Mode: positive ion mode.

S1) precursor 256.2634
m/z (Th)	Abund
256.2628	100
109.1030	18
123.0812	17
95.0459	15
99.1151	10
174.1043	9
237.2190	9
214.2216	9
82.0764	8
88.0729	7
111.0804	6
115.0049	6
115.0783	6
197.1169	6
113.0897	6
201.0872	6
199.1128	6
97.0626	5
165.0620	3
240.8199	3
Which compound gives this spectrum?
Ion formula probably C16H34NO+. This scan alone may not settle the call. Observed at 6.3 min.

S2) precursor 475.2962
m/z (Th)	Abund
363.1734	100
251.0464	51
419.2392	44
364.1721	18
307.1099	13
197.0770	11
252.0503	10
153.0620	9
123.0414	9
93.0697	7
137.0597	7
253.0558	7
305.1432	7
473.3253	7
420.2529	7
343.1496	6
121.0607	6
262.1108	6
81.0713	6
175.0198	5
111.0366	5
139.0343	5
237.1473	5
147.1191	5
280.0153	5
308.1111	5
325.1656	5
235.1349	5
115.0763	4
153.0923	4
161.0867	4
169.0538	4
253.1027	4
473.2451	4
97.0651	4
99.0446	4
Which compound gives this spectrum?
Tentatively bis(2,4-ditert-butylphenyl) hydrogen phosphate, CC(C)(C)c1ccc(OP(=O)(O)Oc2ccc(C(C)(C)C)cc2C(C)(C)C)c(C(C)(C)C)c1 (C28H43O4P, [M+H]+). This scan alone may not settle the call. Estimated probability 0.53. Observed at 6.5 min.
Structure candidates for C28H43O4P [M+H]+, most likely first: bis(2,4-ditert-butylphenyl) hydrogen phosphate, CC(C)(C)c1ccc(OP(=O)(O)Oc2ccc(C(C)(C)C)cc2C(C)(C)C)c(C(C)(C)C)c1, p=53%; bis(3,5-ditert-butylphenyl) hydrogen phosphate, CC(C)(C)c1cc(OP(=O)(O)Oc2cc(C(C)(C)C)cc(C(C)(C)C)c2)cc(C(C)(C)C)c1, p=3%; not listed, p=44%

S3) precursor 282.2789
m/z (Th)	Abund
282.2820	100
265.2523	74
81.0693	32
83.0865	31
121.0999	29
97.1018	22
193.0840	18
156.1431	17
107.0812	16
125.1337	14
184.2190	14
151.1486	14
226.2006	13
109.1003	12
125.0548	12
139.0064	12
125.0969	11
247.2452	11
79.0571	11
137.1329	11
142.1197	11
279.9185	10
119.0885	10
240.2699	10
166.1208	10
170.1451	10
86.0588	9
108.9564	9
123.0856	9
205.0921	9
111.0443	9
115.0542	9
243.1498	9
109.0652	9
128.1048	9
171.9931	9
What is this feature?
Neutral losses: NH3 to 265.2523. Ranked ion formulas (unconfirmed): C18H36NO+ (score 0.82, explains 51%). Top candidate: [M+H]+ of C18H35NO. Assuming C18H36NO+: peaks explained: 265.2523 C18H33O+, 151.1486 C11H19+, 125.1337 C9H17+, 97.1018 C7H13+, 83.0865 C6H11+, 81.0693 C6H9+. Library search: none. Observed at 6.5 min.

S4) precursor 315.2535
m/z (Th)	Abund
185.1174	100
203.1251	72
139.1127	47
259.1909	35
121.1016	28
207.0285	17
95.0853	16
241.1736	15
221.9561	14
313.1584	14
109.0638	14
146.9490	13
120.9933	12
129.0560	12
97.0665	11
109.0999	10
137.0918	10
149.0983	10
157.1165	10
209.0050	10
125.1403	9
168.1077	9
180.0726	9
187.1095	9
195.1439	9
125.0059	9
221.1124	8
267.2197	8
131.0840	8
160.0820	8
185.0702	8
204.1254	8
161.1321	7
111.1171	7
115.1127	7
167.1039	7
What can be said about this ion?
Neutral losses: C4H8 to 259.1909. Main product ions: 259.1909 C14H27O4+, 185.1174 C10H17O3+, 139.1127 C9H15O+. Tentatively Dibutyl sebacate, CCCCOC(=O)CCCCCCCCC(=O)OCCCC (C18H34O4, [M+H]+). Class: Fatty Acyls. Estimated probability 0.57. Observed at 6.7 min.
Structure candidates for C18H34O4 [M+H]+, most likely first: Dibutyl sebacate, CCCCOC(=O)CCCCCCCCC(=O)OCCCC, p=57%; 10-octoxy-10-oxodecanoic acid, CCCCCCCCOC(=O)CCCCCCCCC(=O)O, p=5%; not listed, p=38%

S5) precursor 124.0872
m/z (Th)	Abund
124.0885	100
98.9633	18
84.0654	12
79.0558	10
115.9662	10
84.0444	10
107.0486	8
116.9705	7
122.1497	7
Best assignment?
Ion formula probably C6H10N3+. Observed at 6.7 min.

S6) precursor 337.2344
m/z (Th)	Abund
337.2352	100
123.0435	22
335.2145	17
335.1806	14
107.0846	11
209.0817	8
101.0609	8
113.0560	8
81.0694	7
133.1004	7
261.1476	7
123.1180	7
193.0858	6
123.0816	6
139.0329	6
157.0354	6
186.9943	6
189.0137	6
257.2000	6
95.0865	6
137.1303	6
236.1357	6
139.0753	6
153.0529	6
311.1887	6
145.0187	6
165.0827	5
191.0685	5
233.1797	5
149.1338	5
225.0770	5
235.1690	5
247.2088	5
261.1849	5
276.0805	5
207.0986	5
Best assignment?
Ion formula C18H34NaO4+; adduct and structure open. Another ion of the same compound would help confirm this. Observed at 6.7 min.

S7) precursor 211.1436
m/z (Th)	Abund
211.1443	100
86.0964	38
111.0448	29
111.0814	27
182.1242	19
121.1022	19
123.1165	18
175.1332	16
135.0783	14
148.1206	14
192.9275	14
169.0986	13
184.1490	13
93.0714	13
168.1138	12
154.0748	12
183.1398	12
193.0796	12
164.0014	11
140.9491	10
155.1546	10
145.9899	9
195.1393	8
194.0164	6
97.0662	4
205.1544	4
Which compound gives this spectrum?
Ion formula probably C11H19N2O2+. This scan alone may not settle the call. Observed at 6.8 min.

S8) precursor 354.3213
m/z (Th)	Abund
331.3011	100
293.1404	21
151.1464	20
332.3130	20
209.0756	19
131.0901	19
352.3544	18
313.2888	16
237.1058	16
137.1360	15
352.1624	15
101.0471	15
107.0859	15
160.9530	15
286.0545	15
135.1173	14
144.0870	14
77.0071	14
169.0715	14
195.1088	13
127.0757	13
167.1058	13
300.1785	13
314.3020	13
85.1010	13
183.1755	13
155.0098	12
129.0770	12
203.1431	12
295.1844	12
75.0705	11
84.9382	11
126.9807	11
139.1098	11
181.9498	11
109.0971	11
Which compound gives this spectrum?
Small ions: 135.1173 C10H15+, 107.0859 C8H11+, 85.1010 C6H13+. No confident formula. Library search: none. Observed at 6.9 min.

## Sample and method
MS platform: maXis
Study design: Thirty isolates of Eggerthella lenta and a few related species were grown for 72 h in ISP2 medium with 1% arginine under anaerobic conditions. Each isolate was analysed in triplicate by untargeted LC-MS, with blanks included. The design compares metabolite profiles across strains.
Sample: method: maXis; run type: blank
Study: UCSF E lenta cultures of 30 isolates
Accession: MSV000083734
